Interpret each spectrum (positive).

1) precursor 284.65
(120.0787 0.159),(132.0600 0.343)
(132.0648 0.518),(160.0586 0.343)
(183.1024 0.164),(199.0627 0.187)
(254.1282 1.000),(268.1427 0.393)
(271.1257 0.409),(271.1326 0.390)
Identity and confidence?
Unknown. Retention 861 s.

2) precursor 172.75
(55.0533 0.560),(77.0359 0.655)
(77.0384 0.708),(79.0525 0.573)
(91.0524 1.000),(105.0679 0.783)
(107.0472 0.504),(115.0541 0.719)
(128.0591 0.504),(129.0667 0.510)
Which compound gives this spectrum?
No confident match or formula. Retention 861 s.

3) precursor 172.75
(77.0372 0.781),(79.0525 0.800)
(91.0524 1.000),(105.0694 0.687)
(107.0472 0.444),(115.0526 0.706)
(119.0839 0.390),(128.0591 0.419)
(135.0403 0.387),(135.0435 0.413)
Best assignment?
No annotation. Retention 862 s.

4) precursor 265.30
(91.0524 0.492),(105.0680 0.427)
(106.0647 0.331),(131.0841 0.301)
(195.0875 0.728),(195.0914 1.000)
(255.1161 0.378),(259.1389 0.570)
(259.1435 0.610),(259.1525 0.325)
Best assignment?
Unknown. Retention 862 s.

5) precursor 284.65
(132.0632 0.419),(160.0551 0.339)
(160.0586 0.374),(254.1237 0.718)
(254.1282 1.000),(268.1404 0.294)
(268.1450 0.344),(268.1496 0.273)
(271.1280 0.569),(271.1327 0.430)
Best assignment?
Unknown. Retention 862 s.

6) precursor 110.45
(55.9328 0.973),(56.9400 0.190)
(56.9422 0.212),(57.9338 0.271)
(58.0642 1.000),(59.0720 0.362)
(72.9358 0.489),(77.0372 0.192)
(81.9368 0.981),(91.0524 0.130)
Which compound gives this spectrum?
No confident match or formula. Retention 863 s.

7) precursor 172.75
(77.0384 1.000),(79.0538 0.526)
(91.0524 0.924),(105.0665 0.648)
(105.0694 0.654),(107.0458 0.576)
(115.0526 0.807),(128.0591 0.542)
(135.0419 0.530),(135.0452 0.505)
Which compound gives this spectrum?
Unassigned. Retention 863 s.

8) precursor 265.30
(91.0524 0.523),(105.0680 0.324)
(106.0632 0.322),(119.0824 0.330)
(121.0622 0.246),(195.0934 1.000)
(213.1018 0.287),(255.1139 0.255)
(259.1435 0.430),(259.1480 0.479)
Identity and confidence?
No confident match or formula. Retention 863 s.

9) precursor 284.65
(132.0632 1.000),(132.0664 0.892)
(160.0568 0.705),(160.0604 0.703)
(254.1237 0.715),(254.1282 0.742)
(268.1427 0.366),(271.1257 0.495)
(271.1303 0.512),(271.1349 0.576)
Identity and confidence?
Unknown. Retention 863 s.

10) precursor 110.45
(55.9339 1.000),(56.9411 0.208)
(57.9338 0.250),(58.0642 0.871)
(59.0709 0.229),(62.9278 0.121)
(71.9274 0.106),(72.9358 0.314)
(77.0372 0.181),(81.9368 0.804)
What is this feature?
No confident match or formula. Retention 863 s.

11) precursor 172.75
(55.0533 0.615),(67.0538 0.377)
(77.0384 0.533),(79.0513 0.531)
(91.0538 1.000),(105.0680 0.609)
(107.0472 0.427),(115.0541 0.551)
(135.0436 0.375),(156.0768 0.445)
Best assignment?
No confident match or formula. Retention 863 s.

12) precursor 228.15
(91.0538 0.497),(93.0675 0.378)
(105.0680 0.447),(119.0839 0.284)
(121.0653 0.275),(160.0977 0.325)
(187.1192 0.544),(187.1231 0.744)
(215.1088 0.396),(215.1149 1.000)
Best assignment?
Unknown. Retention 863 s.

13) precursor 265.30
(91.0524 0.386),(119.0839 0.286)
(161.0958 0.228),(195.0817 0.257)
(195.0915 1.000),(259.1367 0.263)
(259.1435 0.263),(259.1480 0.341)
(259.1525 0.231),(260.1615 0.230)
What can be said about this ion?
Not annotated. Retention 863 s.

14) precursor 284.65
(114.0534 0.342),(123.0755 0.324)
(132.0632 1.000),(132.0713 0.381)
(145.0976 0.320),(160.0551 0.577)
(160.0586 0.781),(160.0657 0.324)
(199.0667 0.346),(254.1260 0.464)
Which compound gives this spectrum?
Not annotated. Retention 863 s.

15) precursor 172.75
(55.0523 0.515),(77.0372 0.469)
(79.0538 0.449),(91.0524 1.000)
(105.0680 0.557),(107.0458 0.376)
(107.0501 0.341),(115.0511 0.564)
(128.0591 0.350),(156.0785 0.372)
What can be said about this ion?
Unassigned. Retention 864 s.

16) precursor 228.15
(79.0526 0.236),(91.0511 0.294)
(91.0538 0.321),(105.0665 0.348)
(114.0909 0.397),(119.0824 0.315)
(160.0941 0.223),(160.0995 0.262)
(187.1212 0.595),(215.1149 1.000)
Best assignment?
No confident match or formula. Retention 864 s.

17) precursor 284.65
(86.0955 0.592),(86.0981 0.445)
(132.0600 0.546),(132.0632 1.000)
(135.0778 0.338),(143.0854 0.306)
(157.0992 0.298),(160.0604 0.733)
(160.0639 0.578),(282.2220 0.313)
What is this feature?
Unassigned. Retention 864 s.

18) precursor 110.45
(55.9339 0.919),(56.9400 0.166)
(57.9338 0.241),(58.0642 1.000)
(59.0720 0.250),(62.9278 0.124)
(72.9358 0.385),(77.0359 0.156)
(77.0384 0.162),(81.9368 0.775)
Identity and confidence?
Unknown. Retention 865 s.

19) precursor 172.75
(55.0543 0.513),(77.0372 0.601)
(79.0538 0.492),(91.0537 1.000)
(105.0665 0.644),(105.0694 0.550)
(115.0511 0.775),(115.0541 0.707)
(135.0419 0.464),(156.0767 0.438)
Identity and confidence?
Unassigned. Retention 865 s.

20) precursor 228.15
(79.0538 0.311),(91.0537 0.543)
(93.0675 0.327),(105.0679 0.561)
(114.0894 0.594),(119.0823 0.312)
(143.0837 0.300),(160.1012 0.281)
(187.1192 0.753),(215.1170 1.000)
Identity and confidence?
No annotation. Retention 865 s.

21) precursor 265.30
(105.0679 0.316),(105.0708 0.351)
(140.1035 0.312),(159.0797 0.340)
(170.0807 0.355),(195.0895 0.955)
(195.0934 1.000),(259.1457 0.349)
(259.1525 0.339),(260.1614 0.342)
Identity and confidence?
No confident match or formula. Retention 865 s.

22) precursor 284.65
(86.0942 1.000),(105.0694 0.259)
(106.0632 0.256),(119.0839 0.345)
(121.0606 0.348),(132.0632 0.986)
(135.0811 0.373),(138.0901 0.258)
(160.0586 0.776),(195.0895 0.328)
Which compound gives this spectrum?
No annotation. Retention 865 s.

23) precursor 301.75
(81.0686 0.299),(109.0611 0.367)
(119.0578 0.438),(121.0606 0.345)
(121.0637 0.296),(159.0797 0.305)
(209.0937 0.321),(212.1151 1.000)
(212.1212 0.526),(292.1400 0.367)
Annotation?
No annotation. Retention 865 s.

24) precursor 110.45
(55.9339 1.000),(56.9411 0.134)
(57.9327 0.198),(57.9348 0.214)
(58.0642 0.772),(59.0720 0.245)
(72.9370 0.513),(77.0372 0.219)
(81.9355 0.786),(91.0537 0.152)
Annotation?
No confident match or formula. Retention 865 s.

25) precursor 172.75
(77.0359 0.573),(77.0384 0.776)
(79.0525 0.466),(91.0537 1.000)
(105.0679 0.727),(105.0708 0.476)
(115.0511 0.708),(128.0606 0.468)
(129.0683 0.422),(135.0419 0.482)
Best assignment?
No annotation. Retention 865 s.

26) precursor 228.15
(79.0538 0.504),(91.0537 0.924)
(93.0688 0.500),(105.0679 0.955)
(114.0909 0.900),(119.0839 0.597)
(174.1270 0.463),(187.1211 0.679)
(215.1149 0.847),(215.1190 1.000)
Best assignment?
Unassigned. Retention 865 s.

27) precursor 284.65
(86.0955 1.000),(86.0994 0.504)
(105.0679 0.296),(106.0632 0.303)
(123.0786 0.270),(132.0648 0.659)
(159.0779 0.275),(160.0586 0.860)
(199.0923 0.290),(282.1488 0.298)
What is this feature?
Not annotated. Retention 866 s.

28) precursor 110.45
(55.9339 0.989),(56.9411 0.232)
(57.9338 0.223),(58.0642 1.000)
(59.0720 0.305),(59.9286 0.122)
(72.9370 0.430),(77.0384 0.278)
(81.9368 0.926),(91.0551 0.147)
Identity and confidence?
Not annotated. Retention 866 s.

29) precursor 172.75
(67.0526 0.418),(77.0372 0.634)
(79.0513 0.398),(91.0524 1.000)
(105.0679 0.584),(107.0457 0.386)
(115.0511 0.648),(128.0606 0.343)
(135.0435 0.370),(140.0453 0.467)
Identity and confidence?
Not annotated. Retention 866 s.

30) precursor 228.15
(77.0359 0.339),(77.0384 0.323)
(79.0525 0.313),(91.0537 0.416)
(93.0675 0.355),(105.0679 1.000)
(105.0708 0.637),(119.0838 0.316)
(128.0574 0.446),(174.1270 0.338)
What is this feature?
Fragments with one fitting formula: 77.0384 C6H5+. Retention 866 s.

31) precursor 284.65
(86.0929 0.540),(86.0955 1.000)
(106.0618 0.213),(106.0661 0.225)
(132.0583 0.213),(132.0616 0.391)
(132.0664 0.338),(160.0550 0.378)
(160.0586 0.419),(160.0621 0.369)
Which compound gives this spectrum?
No confident match or formula. Retention 866 s.

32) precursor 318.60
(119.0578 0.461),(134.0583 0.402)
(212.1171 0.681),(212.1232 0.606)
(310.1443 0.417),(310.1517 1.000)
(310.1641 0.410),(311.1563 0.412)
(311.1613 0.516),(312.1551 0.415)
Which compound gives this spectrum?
No annotation. Retention 866 s.

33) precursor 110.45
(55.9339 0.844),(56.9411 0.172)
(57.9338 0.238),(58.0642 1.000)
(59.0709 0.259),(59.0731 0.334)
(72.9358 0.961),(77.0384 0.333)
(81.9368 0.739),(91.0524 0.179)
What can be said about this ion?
Unknown. Retention 867 s.

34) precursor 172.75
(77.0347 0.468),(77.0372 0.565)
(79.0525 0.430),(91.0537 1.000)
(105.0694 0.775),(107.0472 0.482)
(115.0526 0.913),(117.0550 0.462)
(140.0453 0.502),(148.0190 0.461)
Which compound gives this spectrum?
Unknown. Retention 867 s.

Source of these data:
Organism listed for the study: Water
Preparation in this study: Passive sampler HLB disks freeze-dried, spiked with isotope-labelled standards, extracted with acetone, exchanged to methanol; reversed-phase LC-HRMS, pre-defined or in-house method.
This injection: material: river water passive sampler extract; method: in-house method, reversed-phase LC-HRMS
